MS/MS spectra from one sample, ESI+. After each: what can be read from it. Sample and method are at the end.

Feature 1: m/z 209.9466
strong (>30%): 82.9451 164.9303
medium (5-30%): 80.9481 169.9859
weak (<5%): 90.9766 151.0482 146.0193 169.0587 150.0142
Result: Reads as inorganic or metal-containing ion. RT 14 s.

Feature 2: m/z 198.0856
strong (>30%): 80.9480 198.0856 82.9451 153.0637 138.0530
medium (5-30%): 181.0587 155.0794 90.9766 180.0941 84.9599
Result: [M+Na]+ of C6H13N3O3: Citrulline, NC(=O)NCCCC(N)C(=O)O. RT 17 s.

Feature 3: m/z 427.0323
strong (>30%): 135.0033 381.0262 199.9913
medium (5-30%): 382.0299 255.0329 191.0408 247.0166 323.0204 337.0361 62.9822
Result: Neutral losses: CH2O2 to 381.0262. No confident formula. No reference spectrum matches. RT 20 s.

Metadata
Organism: Mus musculus
Mass spectrometer: Q Exactive
Sample: time: 10 weeks; material: blood plasma
Data set: 2018 Mouse intermittent hypoxia (IH) - Blood plasma
MassIVE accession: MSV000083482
